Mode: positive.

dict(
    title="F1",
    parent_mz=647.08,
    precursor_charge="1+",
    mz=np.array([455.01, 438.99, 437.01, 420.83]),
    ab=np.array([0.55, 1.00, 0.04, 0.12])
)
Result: Likely inorganic or metal-containing ion. This scan alone may not settle the call. (p = 0.78). Retention time: 467 s. Collision energy 35.

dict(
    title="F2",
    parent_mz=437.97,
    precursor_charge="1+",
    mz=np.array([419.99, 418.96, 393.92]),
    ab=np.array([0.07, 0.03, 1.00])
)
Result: Likely inorganic or metal-containing ion. (p = 0.65). Retention time: 467 s. Collision energy 35.

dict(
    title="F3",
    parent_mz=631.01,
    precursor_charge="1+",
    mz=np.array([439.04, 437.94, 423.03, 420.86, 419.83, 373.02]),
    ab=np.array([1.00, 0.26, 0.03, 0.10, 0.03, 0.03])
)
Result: Likely inorganic or metal-containing ion. This scan alone may not settle the call. (p = 0.78). Retention time: 467 s. Collision energy 35.

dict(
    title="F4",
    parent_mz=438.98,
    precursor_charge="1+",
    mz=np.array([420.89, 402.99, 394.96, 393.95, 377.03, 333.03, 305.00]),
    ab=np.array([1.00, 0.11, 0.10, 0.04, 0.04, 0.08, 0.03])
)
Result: Likely inorganic or metal-containing ion. This scan alone may not settle the call. (p = 0.78). Retention time: 468 s. Collision energy 35.

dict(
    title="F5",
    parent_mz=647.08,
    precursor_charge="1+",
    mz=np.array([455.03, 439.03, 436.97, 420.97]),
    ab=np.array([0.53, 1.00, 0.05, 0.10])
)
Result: Likely inorganic or metal-containing ion. This scan alone may not settle the call. (p = 0.78). Retention time: 468 s. Collision energy 35.

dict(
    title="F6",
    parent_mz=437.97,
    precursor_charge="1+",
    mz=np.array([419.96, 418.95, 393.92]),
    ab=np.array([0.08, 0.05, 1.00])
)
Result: Likely inorganic or metal-containing ion. This scan alone may not settle the call. (p = 0.78). Retention time: 469 s. Collision energy 35.

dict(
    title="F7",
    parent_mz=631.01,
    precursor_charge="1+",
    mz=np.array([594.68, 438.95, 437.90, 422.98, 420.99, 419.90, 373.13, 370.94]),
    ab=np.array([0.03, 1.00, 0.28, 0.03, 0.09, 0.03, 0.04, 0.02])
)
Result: Likely inorganic or metal-containing ion. (p = 0.65). Retention time: 469 s. Collision energy 35.

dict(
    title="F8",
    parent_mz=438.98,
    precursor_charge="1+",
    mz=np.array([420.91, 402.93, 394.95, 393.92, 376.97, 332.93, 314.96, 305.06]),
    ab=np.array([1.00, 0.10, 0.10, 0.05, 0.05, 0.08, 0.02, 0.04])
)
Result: Likely inorganic or metal-containing ion. (p = 0.80). Retention time: 470 s. Collision energy 35.

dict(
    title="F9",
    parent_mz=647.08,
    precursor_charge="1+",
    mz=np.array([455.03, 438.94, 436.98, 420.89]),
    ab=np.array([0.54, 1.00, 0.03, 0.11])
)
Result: Likely inorganic or metal-containing ion. (p = 0.65). Retention time: 470 s. Collision energy 35.

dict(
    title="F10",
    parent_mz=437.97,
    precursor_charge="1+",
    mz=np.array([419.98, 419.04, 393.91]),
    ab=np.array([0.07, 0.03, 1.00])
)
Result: Likely inorganic or metal-containing ion. (p = 0.65). Retention time: 470 s. Collision energy 35.

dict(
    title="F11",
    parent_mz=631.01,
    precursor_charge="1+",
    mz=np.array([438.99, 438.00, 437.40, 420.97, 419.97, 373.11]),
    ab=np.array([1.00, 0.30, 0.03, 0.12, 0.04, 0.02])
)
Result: Likely inorganic or metal-containing ion. This scan alone may not settle the call. (p = 0.78). Retention time: 471 s. Collision energy 35.

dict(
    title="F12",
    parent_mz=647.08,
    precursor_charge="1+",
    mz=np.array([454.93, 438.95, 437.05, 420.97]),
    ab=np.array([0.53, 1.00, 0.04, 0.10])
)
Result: Likely inorganic or metal-containing ion. (p = 0.65). Retention time: 471 s. Collision energy 35.

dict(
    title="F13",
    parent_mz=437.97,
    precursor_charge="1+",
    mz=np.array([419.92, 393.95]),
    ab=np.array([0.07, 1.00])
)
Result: Likely inorganic or metal-containing ion. This scan alone may not settle the call. (p = 0.78). Retention time: 472 s. Collision energy 35.

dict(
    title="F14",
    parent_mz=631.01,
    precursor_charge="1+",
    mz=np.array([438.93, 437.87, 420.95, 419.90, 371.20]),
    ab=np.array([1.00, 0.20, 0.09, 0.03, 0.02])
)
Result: Likely inorganic or metal-containing ion. This scan alone may not settle the call. (p = 0.78). Retention time: 472 s. Collision energy 35.

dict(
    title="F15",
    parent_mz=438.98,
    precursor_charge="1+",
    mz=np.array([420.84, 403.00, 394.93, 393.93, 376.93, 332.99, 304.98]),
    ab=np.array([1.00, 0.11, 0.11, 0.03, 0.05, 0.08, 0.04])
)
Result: Likely inorganic or metal-containing ion. This scan alone may not settle the call. (p = 0.78). Retention time: 473 s. Collision energy 35.

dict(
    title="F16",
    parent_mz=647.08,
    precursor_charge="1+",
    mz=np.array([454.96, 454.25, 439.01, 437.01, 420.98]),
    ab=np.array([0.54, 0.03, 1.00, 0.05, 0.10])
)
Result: Likely inorganic or metal-containing ion. This scan alone may not settle the call. (p = 0.78). Retention time: 473 s. Collision energy 35.

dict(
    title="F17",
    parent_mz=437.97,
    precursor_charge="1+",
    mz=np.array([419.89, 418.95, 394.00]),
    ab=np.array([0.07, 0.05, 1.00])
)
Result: Likely inorganic or metal-containing ion. This scan alone may not settle the call. (p = 0.78). Retention time: 473 s. Collision energy 35.

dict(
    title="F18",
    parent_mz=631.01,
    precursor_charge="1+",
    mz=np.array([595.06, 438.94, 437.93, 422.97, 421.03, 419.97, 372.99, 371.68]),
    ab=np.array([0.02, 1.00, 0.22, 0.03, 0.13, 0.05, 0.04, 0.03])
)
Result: Likely inorganic or metal-containing ion. This scan alone may not settle the call. (p = 0.78). Retention time: 474 s. Collision energy 35.

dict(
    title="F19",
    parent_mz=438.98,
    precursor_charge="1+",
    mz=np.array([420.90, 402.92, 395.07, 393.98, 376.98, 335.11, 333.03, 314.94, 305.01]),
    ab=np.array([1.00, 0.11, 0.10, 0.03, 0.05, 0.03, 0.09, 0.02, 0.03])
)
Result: Likely inorganic or metal-containing ion. (p = 0.80). Retention time: 475 s. Collision energy 35.

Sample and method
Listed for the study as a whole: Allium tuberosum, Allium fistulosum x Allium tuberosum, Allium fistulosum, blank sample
Mass spectrometer: LTQ-FT (Thermo Fisher Scientific)
Sample metadata: cultivar: Nakamidori; tissue: leaf; organism: Allium fistulosum x Allium tuberosum
Dataset: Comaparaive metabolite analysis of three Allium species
